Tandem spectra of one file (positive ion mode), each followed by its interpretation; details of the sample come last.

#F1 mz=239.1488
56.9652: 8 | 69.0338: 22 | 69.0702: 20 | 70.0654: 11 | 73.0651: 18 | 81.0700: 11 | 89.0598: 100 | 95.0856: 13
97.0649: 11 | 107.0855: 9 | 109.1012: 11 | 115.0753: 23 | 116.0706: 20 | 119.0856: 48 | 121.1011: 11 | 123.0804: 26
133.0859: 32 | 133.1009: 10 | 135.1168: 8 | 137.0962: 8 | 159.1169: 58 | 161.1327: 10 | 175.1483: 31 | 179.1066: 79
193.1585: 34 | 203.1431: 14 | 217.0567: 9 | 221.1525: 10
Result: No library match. No formula scored well. Small ions: 116.0706 C5H10NO2+, 89.0598 C4H9O2+, 73.0651 C4H9O+, 70.0654 C4H8N+. RT = 2.9 min

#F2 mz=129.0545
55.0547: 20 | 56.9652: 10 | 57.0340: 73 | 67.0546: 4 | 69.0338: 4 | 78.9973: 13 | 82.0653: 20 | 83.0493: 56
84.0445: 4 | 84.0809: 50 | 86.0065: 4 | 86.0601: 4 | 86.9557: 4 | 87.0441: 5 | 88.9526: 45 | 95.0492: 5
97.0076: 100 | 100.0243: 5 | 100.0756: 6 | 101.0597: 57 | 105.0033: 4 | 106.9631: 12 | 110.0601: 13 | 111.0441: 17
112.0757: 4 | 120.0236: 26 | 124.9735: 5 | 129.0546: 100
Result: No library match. No formula scored well. Losses from the precursor: H2O to 111.0441, CO to 101.0597, CH2O2 to 83.0493, C2H2O3 to 55.0547. Small ions: 87.0441 C4H7O2+, 83.0493 C5H7O+, 57.0340 C3H5O+, 55.0547 C4H7+. RT = 2.9 min

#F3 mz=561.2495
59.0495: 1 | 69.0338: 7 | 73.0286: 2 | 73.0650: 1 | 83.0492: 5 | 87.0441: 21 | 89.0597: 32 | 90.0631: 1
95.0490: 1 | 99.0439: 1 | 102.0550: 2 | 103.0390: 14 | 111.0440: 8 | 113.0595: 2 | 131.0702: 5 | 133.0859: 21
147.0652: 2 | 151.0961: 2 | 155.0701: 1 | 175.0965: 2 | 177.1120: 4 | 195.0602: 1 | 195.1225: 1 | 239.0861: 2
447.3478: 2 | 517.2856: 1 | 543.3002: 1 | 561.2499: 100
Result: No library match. Formula candidates: C21H41N2O15+ (92% of fragment height); C33H37O8+ (89% of fragment height). Small ions: 103.0390 C4H7O3+, 102.0550 C4H8NO2+, 89.0597 C4H9O2+, 87.0441 C4H7O2+, 83.0492 C5H7O+, 73.0286 C3H5O2+, 69.0338 C4H5O+. RT = 2.9 min

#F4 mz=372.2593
73.0650: 59 = C4H9O+ (*CCOCC) | 87.0441: 3 | 89.0597: 100 = C4H9O2+ | 90.0630: 3 | 117.0910: 70 = C6H13O2+ (*CCOCCOCC) | 133.0859: 54 | 161.1173: 19 = C8H17O3+ (*CCOCCOCCOCC) | 177.1122: 13 = C8H17O4+
214.1073: 7 | 299.1425: 3 | 309.1272: 12 | 311.1427: 9 | 327.1381: 19 | 355.2329: 17 = C16H35O8+ (loss of NH3)
Result: Likely CCOCCOCCOCCOCCOCCOCCOCCO (C16H34O8, [M+NH4]+). Class: Organooxygen compounds. RT = 2.9 min.
Structure candidates for C16H34O8 [M+NH4]+, most likely first: CCOCCOCCOCCOCCOCCOCCOCCO, p=72%; something else, p=28%

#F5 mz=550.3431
59.0496: 12 = C3H7O+ | 87.0441: 92 = C4H7O2+ | 89.0597: 100 = C4H9O2+ | 103.0753: 11 = C5H11O2+ | 121.0858: 4 | 131.0703: 28 = C6H11O3+ | 133.0859: 62 | 163.0965: 5 = C7H15O4+
175.0965: 18 = C8H15O4+ | 177.1122: 15 = C8H17O4+ | 207.1228: 4 | 219.1228: 4
Result: Likely formula C23H48O13 ([M+NH4]+, ion C23H52NO13+). RT = 2.9 min

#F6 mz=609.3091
87.0442: 12 = C4H7O2+ | 89.0597: 100 = C4H9O2+ | 90.0631: 6 | 131.0700: 4 | 133.0859: 56 | 134.0892: 5 | 177.1122: 14 = C8H17O4+ | 609.3096: 69 = C26H50NaO14+ (precursor)
Result: Likely formula C26H50O14 ([M+Na]+, ion C26H50NaO14+). Another ion of the same compound would help confirm this. RT = 2.9 min

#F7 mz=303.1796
69.0702: 12 = C5H9+ | 72.0810: 5 | 73.0651: 14 = C4H9O+ | 86.0965: 7 | 89.0598: 14 = C4H9O2+ | 95.0855: 6 = C7H11+ | 97.0648: 10 = C6H9O+ | 107.0856: 5 = C8H11+
115.0754: 82 = C6H11O2+ | 119.0856: 33 = C9H11+ | 138.0327: 9 | 139.0329: 17 | 140.0302: 8 | 159.1170: 62 = C12H15+ | 161.0463: 18 | 161.1323: 8 = C12H17+
162.0434: 10 | 163.1120: 9 = C11H15O+ | 175.1483: 6 = C13H19+ | 183.0603: 11 | 203.1432: 100 = C14H19O+ | 204.1464: 7 | 205.0731: 7 | 221.1539: 19 = C14H21O2+ (loss of CH6O4)
231.1382: 11 = C15H19O2+ (loss of H8O4) | 249.1477: 6 = C15H21O3+ (loss of 3 H2O) | 279.1258: 5 | 293.1431: 16
Result: Likely formula C15H26O6 ([M+H]+, ion C15H27O6+). RT = 2.9 min

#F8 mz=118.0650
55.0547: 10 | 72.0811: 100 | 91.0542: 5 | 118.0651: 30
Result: Ion formula C8H8N+; adduct and structure open. Much of the strong signal is not assigned to this ion. RT = 2.9 min

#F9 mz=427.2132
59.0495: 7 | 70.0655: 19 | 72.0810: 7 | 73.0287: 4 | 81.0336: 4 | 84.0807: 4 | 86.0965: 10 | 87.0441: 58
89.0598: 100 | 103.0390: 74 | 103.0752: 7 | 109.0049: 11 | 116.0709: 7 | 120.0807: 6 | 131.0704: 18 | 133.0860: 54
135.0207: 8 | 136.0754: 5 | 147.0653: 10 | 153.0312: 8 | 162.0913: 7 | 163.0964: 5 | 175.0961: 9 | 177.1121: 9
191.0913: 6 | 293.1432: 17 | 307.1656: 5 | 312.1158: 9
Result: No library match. No formula scored well. Small ions: 131.0704 C6H11O3+, 120.0807 C8H10N+, 116.0709 C5H10NO2+, 103.0390 C4H7O3+, 89.0598 C4H9O2+, 87.0441 C4H7O2+, 86.0965 C5H12N+, 72.0810 C4H10N+, 70.0655 C4H8N+, 59.0495 C3H7O+. RT = 2.9 min

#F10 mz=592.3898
87.0442: 11 = C4H7O2+ | 89.0598: 100 = C4H9O2+ | 131.0704: 4 = C6H11O3+ | 133.0860: 65 | 177.1122: 17 = C8H17O4+
Result: Likely formula C26H54O13 ([M+NH4]+, ion C26H58NO13+). RT = 3.0 min.
Structure candidates for C26H54O13 [M+NH4]+, most likely first: CCOCCOCCOCCOCCOCCOCCOCCOCCOCCOCCOCCOCCO, p=43%; OCCOCCOCCOCCOCCOCCCCOCCOCCOCCOCCOCCOCCO, p=5%; something else, p=52%

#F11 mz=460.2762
59.0496: 22 = C3H7O+ | 86.0965: 6 | 87.0441: 27 = C4H7O2+ | 89.0598: 75 = C4H9O2+ (*CCOCCO) | 103.0387: 4 | 103.0753: 4 = C5H11O2+ | 117.0546: 100 = C5H9O3+ | 131.0703: 6 = C6H11O3+
133.0860: 44 | 161.0808: 10 = C7H13O4+ | 175.0966: 4 = C8H15O4+ | 177.1122: 12 = C8H17O4+ (*CCOCCOCCOCCO) | 317.1124: 4 | 317.1488: 7 | 349.1840: 3 | 393.2093: 5
443.2496: 3
Result: Likely COC(=O)COCCOCCOCCOCCOCCOCCOCCOCCO (C19H38O11, [M+NH4]+). RT = 3.0 min.
Structure candidates for C19H38O11 [M+NH4]+, most likely first: COC(=O)COCCOCCOCCOCCOCCOCCOCCOCCO, p=72%; O=C(O)CCOCCOCCOCCOCCOCCOCCOCCOCCO, p=5%; something else, p=23%

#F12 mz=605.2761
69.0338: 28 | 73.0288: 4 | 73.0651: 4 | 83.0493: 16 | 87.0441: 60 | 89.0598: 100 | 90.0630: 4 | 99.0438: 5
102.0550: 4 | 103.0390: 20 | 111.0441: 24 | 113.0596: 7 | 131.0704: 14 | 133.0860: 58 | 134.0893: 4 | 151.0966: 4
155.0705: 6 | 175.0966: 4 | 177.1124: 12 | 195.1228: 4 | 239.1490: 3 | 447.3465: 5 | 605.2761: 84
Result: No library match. Formula candidates: C23H45N2O16+ (94% of fragment height); C28H45O14+ (92% of fragment height); C35H41O9+ (92% of fragment height). Small ions: 155.0705 C8H11O3+, 131.0704 C6H11O3+, 103.0390 C4H7O3+, 89.0598 C4H9O2+, 87.0441 C4H7O2+, 83.0493 C5H7O+, 69.0338 C4H5O+. RT = 3.0 min

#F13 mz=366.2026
60.0448: 5 = C2H6NO+ | 70.0654: 5 = C4H8N+ | 71.0495: 4 | 84.0809: 3 | 86.0965: 32 = C5H12N+ | 87.0554: 8 = C3H7N2O+ | 89.0599: 5 | 120.0809: 11 = C8H10N+
128.1070: 10 = C7H14NO+ | 166.0862: 10 = C9H12NO2+ | 173.1286: 100 = C8H17N2O2+ | 174.1328: 4 | 201.1235: 16 = C9H17N2O3+ | 335.1537: 18
Result: Tentatively Ser-Leu-Phe, CC(C)CC(NC(=O)C(N)CO)C(=O)NC(Cc1ccccc1)C(=O)O or a related isomer (C18H27N3O5, [M+H]+). RT = 3.0 min.
Structure candidates for C18H27N3O5 [M+H]+, most likely first: Ser-Leu-Phe, CC(C)CC(NC(=O)C(N)CO)C(=O)NC(Cc1ccccc1)C(=O)O, p=26%; Ser-Ile-Phe, CCC(C)C(NC(=O)C(N)CO)C(=O)NC(Cc1ccccc1)C(=O)O, p=7%; something else, p=67%

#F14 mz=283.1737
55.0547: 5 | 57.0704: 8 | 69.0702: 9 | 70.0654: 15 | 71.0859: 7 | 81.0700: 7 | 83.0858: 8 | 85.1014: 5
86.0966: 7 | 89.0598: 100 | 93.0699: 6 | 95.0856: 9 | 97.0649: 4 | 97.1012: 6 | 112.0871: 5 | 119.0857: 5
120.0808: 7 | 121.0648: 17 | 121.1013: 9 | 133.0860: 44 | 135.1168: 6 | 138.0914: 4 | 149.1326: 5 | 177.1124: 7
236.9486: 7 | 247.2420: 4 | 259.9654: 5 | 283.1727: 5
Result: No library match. No formula scored well. Small ions: 149.1326 C11H17+, 135.1168 C10H15+, 121.1013 C9H13+, 119.0857 C9H11+, 97.1012 C7H13+, 95.0856 C7H11+, 93.0699 C7H9+, 89.0598 C4H9O2+, 86.0966 C5H12N+, 83.0858 C6H11+, 81.0700 C6H9+, 71.0859 C5H11+, 70.0654 C4H8N+, 69.0702 C5H9+, 57.0704 C4H9+. RT = 3.0 min

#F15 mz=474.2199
59.0496: 4 = C3H7O+ | 83.0857: 4 = C6H11+ | 86.0965: 5 = C5H12N+ | 87.0442: 22 = C4H7O2+ | 89.0598: 10 = C4H9O2+ | 103.0755: 5 = C5H11O2+ | 126.0915: 6 = C7H12NO+ | 133.0860: 5
313.1178: 14 | 315.1555: 3 | 331.1288: 100 | 332.1308: 6 | 474.2241: 9 = C22H33N3NaO7+ (precursor)
Result: Tentative composition C22H33N3NaO7+. Another ion of the same compound would help confirm this. RT = 3.0 min

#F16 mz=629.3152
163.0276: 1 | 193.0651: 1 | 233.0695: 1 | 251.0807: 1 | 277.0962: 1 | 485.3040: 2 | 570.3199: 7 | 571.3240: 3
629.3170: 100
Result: Tentative composition C26H52NaO15+. What was isolated is the M+2 isotope of that ion. RT = 3.0 min

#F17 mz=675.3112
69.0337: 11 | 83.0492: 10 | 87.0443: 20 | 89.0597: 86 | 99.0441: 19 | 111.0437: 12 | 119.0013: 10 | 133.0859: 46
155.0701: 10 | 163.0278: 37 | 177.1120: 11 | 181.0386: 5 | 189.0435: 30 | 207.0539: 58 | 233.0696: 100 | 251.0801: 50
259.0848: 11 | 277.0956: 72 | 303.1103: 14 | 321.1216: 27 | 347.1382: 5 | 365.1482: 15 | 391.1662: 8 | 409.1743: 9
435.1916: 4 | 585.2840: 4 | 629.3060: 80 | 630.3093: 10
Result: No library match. No formula scored well. Losses from the precursor: CH2O2 to 629.3060. Small ions: 89.0597 C4H9O2+, 87.0443 C4H7O2+, 69.0337 C4H5O+. RT = 3.1 min

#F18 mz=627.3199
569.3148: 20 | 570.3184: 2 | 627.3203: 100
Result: Tentative composition C26H52NaO15+. This scan alone may not settle the call. RT = 3.1 min

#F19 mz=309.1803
55.0547: 16 = C4H7+ | 81.0700: 4 | 83.0856: 37 = C6H11+ | 126.0913: 100 = C7H12NO+ | 127.0949: 4 | 138.0916: 5 = C8H12NO+ | 164.0706: 6 = C9H10NO2+ | 165.0741: 8
166.0864: 32 = C9H12NO2+ | 178.1227: 4 = C11H16NO+ | 184.0974: 3 | 194.1413: 37 = C11H18N2O+• | 235.0333: 4 | 238.0385: 4 | 263.2117: 5 | 286.9319: 4
291.1698: 51 = C16H23N2O3+ (loss of H2O) | 292.1753: 4 | 309.1796: 9 = C16H25N2O4+ (precursor)
Result: Likely formula C16H24N2O4 ([M+H]+, ion C16H25N2O4+). This scan alone may not settle the call. RT = 3.1 min.
Structure candidates for C16H24N2O4 [M+H]+, most likely first: COC(=O)C(CC(C)C)NC(=O)C(N)Cc1ccc(O)cc1 (in silico), p=15%; something else, p=85%

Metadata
Source: Homo sapiens
Mass spectrometer: Q Exactive
Study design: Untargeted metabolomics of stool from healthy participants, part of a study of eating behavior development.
Method: C18 RP-UHPLC, Q Exactive, positive mode
Extract: ethanol-water (9:1)
Material: stool
Clinical group: healthy
Data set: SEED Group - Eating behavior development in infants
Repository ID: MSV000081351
